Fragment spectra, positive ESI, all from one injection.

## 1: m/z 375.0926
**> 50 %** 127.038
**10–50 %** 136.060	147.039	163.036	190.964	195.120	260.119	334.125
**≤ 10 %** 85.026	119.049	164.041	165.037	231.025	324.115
Ion formula C15H19O11+; adduct and structure open. This scan alone may not settle the call. Much of the strong signal is not assigned to this ion. Eluted at 1.1 min.

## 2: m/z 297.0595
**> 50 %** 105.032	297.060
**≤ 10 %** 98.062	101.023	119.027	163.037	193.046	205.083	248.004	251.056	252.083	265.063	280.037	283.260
C13H13O8+; most likely C13H12O8 as [M+H]+. No structure assigned. This scan alone may not settle the call. Confidence 0.72. Eluted at 1.1 min.
Candidates for C13H12O8 [M+H]+, with the chance of each: 2-(2-benzoyloxy-2-oxoethyl)-2-hydroxybutanedioic acid, O=C(O)CC(O)(CC(=O)OC(=O)c1ccccc1)C(=O)O, p=8% | 2-benzoyloxypropane-1,2,3-tricarboxylic acid, O=C(O)CC(CC(=O)O)(OC(=O)c1ccccc1)C(=O)O, p=5% | none of these, p=87%

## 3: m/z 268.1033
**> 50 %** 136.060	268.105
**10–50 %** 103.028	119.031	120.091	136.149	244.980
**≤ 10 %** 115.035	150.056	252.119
Tentatively Adenosine, Nc1ncnc2c1ncn2C1OC(CO)C(O)C1O (C10H13N5O4, [M+H]+). Class: Purine nucleosides. Confidence 0.52. Eluted at 0.6 min.
Candidates for C10H13N5O4 [M+H]+, with the chance of each: Adenosine, Nc1ncnc2c1ncn2C1OC(CO)C(O)C1O, p=52% | none of these, p=48%

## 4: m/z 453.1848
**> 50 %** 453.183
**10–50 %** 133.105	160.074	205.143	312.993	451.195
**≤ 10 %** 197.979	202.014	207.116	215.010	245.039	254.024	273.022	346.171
C21H29N2O9+; most likely C21H28N2O9 as [M+H]+. No structure assigned. This scan alone may not settle the call. Confidence 0.84. Eluted at 1.2 min.
Candidates for C21H28N2O9 [M+H]+, with the chance of each: CN(C)CCc1c[nH]c2ccc(OC3OC(COC(=O)CC(=O)O)C(O)C(O)C3O)cc12 (in silico), p=10% | CN(C)CCc1c[nH]c2cccc(OC3OC(COC(=O)CC(=O)O)C(O)C(O)C3O)c12 (in silico), p=5% | none of these, p=85%

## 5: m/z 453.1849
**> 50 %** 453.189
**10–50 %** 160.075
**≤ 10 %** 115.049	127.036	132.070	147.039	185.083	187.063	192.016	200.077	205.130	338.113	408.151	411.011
C21H29N2O9+; most likely C21H28N2O9 as [M+H]+. No structure assigned. This scan alone may not settle the call. Confidence 0.88. Eluted at 1.2 min.
Candidates for C21H28N2O9 [M+H]+, with the chance of each: CN(C)CCc1c[nH]c2ccc(OC3OC(COC(=O)CC(=O)O)C(O)C(O)C3O)cc12 (in silico), p=10% | CN(C)CCc1c[nH]c2cccc(OC3OC(COC(=O)CC(=O)O)C(O)C(O)C3O)c12 (in silico), p=5% | none of these, p=85%

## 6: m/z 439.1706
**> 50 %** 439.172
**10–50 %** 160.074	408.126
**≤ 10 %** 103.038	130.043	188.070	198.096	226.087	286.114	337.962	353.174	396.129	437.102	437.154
C20H27N2O9+; most likely C20H26N2O9 as [M+H]+. No structure assigned. This scan alone may not settle the call. Confidence 0.93. Eluted at 1.2 min.
Candidates for C20H26N2O9 [M+H]+, with the chance of each: CNCCc1c[nH]c2ccc(OC3OC(COC(=O)CC(=O)O)C(O)C(O)C3O)cc12 (in silico), p=16% | none of these, p=84%

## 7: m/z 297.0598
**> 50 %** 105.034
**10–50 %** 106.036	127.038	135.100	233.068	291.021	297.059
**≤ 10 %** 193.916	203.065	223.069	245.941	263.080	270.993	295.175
C13H13O8+; most likely C13H12O8 as [M+H]+. No structure assigned. This scan alone may not settle the call. Confidence 0.72. Eluted at 1.1 min.
Candidates for C13H12O8 [M+H]+, with the chance of each: 2-(2-benzoyloxy-2-oxoethyl)-2-hydroxybutanedioic acid, O=C(O)CC(O)(CC(=O)OC(=O)c1ccccc1)C(=O)O, p=8% | 2-benzoyloxypropane-1,2,3-tricarboxylic acid, O=C(O)CC(CC(=O)O)(OC(=O)c1ccccc1)C(=O)O, p=5% | none of these, p=87%

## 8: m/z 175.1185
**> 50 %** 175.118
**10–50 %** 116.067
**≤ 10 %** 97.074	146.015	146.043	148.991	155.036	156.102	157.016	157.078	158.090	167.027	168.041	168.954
Ion formula C6H15N4O2+; adduct and structure open. This scan alone may not settle the call. Eluted at 0.5 min.

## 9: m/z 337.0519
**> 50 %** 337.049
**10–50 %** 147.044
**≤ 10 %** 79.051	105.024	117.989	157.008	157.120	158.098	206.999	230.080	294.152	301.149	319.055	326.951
Ion formula C13H14NaO9+; adduct and structure open. Another ion of the same compound would help confirm this. Eluted at 1.4 min.

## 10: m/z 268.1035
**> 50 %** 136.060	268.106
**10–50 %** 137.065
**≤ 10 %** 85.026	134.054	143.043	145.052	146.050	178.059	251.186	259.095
Losses from the precursor: C5H8O4 to 136.060. Eluted at 0.5 min.

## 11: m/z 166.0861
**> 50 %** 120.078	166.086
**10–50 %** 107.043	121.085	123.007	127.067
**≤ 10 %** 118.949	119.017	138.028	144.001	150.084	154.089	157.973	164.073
Ion formula C9H12NO2+; adduct and structure open. Eluted at 0.8 min.

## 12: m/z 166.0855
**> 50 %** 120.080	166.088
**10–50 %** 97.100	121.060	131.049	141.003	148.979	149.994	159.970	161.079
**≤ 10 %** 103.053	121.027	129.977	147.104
Ranked ion formulas (unconfirmed): C9H12NO2+ (33% of fragment height). Top candidate: [M+H]+ of C9H11NO2. If C9H12NO2+: fragments: 131.049 C9H7O+, 121.027 C7H5O2+, 120.080 C8H10N+. Losses from the precursor: H2O + NH3 to 131.049, CH2O2 to 120.080. Eluted at 0.6 min.

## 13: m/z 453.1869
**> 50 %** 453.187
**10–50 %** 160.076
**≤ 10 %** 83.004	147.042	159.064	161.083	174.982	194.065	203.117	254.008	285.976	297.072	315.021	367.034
C21H29N2O9+; most likely C21H28N2O9 as [M+H]+. No structure assigned. This scan alone may not settle the call. Confidence 0.90. Eluted at 1.3 min.
Candidates for C21H28N2O9 [M+H]+, with the chance of each: CN(C)CCc1c[nH]c2ccc(OC3OC(COC(=O)CC(=O)O)C(O)C(O)C3O)cc12 (in silico), p=10% | CN(C)CCc1c[nH]c2cccc(OC3OC(COC(=O)CC(=O)O)C(O)C(O)C3O)c12 (in silico), p=5% | none of these, p=85%

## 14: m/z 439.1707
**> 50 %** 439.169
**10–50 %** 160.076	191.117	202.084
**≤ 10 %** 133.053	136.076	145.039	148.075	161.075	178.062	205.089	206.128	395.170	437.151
C20H27N2O9+; most likely C20H26N2O9 as [M+H]+. No structure assigned. This scan alone may not settle the call. Confidence 0.93. Eluted at 1.3 min.
Candidates for C20H26N2O9 [M+H]+, with the chance of each: CNCCc1c[nH]c2ccc(OC3OC(COC(=O)CC(=O)O)C(O)C(O)C3O)cc12 (in silico), p=16% | none of these, p=84%

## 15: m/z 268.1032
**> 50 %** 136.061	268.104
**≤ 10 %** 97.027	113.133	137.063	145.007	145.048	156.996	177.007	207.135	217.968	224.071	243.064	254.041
Peaks explained: 145.048 C6H9O4+, 97.027 C5H5O2+. C10H14N5O4+; most likely C10H13N5O4 as [M+H]+. No structure assigned. Class: Purine nucleosides. Confidence 0.79. Eluted at 0.5 min.
Candidates for C10H13N5O4 [M+H]+, with the chance of each: Adenosine, Nc1ncnc2c1ncn2C1OC(CO)C(O)C1O, p=27% | 2-(6-aminopurin-9-yl)-5-methoxyoxolane-3,4-diol, COC1OC(n2cnc3c(N)ncnc32)C(O)C1O, p=9% | none of these, p=64%

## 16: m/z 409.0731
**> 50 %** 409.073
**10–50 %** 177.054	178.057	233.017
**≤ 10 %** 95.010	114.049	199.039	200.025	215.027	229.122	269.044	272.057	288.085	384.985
Ion formula C16H18NaO11+; adduct and structure open. Class: Organooxygen compounds. This scan alone may not settle the call. Confidence 0.97. Eluted at 1.3 min.

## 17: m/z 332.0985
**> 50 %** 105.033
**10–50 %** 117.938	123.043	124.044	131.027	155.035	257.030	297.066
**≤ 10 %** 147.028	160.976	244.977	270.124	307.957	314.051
C13H18NO9+; most likely C13H14O9 as [M+NH4]+. No structure assigned. This scan alone may not settle the call. Confidence 0.93. Eluted at 1.1 min.
Candidates for C13H14O9 [M+NH4]+, with the chance of each: 2-benzoyloxy-3,4,5-trihydroxyhexanedioic acid, O=C(OC(C(=O)O)C(O)C(O)C(O)C(=O)O)c1ccccc1, p=45% | O=C(OC(C(O)C(=O)O)C(O)C(O)C(=O)O)c1ccccc1 (in silico), p=4% | none of these, p=51%

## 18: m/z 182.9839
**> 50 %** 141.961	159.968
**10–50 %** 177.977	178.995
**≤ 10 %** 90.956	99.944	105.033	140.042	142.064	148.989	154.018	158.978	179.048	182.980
Reads as inorganic or metal-containing ion. This scan alone may not settle the call. Confidence 0.77. Eluted at 0.9 min.

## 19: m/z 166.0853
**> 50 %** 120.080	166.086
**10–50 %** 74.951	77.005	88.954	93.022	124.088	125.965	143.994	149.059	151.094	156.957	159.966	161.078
Fragment formulas: 149.059 C9H9O2+, 120.080 C8H10N+. C9H12NO2+; most likely C9H11NO2 as [M+H]+. No structure assigned. Eluted at 0.6 min.

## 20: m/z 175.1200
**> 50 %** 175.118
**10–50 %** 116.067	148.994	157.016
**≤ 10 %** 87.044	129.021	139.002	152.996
Ion formula C6H15N4O2+; adduct and structure open. This scan alone may not settle the call. Eluted at 0.5 min.

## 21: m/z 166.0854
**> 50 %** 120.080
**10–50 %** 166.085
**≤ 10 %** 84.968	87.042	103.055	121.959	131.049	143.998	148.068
Fragments: 131.049 C9H7O+, 120.080 C8H10N+, 103.055 C8H7+. [M+H]+ of C9H11NO2, probably Phenylalanine, NC(Cc1ccccc1)C(=O)O. Confidence 0.73. Eluted at 0.8 min.
Candidates for C9H11NO2 [M+H]+, with the chance of each: Phenylalanine, NC(Cc1ccccc1)C(=O)O, p=73% | none of these, p=27%

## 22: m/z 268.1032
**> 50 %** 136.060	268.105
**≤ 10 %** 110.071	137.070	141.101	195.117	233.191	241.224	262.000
[M+H]+ of C10H13N5O4; a weak lead is Adenosine, Nc1ncnc2c1ncn2C1OC(CO)C(O)C1O or something close to it. This scan alone may not settle the call. Confidence 0.57. Eluted at 0.5 min.
Candidates for C10H13N5O4 [M+H]+, with the chance of each: Adenosine, Nc1ncnc2c1ncn2C1OC(CO)C(O)C1O, p=38% | none of these, p=62%

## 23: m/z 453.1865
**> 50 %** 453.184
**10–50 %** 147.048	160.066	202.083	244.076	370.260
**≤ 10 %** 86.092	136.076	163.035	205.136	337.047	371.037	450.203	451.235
Ion formula C21H29N2O9+; adduct and structure open. This scan alone may not settle the call. Eluted at 1.2 min.

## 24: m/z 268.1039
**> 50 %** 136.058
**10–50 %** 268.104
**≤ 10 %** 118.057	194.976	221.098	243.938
Best ion formula, uncertain: C10H14N5O4+. Confidence 0.51. Eluted at 0.4 min.
Candidates for C10H13N5O4 [M+H]+, with the chance of each: 2-(6-aminopurin-9-yl)-5-methoxyoxolane-3,4-diol, COC1OC(n2cnc3c(N)ncnc32)C(O)C1O, p=27% | none of these, p=73%

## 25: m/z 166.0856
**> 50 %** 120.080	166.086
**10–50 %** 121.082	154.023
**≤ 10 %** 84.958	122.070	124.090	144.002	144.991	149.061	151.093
Tentatively Phenylalanine, NC(Cc1ccccc1)C(=O)O (C9H11NO2, [M+H]+). This scan alone may not settle the call. Confidence 0.66. Eluted at 0.7 min.
Candidates for C9H11NO2 [M+H]+, with the chance of each: Phenylalanine, NC(Cc1ccccc1)C(=O)O, p=66% | none of these, p=34%

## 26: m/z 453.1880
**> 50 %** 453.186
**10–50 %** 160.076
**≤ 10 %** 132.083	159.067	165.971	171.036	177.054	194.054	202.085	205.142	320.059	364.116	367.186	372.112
C21H29N2O9+; most likely C21H28N2O9 as [M+H]+. No structure assigned. This scan alone may not settle the call. Confidence 0.90. Eluted at 1.3 min.
Candidates for C21H28N2O9 [M+H]+, with the chance of each: CN(C)CCc1c[nH]c2ccc(OC3OC(COC(=O)CC(=O)O)C(O)C(O)C3O)cc12 (in silico), p=10% | CN(C)CCc1c[nH]c2cccc(OC3OC(COC(=O)CC(=O)O)C(O)C(O)C3O)c12 (in silico), p=5% | none of these, p=85%

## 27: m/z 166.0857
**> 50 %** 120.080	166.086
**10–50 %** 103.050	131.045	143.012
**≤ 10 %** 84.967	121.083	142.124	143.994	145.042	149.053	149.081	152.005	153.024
Tentatively Phenylalanine, NC(Cc1ccccc1)C(=O)O (C9H11NO2, [M+H]+). This scan alone may not settle the call. Confidence 0.66. Eluted at 0.8 min.
Candidates for C9H11NO2 [M+H]+, with the chance of each: Phenylalanine, NC(Cc1ccccc1)C(=O)O, p=66% | none of these, p=34%

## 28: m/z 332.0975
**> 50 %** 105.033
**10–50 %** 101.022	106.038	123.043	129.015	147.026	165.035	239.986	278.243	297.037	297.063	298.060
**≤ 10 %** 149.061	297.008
Ion formula C13H18NO9+; adduct and structure open. This scan alone may not settle the call. Eluted at 1.1 min.

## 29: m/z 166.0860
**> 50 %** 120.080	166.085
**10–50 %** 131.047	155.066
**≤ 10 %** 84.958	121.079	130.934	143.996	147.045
Main product ions: 131.047 C9H7O+, 120.080 C8H10N+. Tentatively Phenylalanine, NC(Cc1ccccc1)C(=O)O (C9H11NO2, [M+H]+). Confidence 0.52. Eluted at 0.7 min.
Candidates for C9H11NO2 [M+H]+, with the chance of each: Phenylalanine, NC(Cc1ccccc1)C(=O)O, p=52% | none of these, p=48%

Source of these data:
Organism: Citrus sinensis
Instrument: maXis 4G
Extract: ethanol (100%)
Material: leaf
Dataset: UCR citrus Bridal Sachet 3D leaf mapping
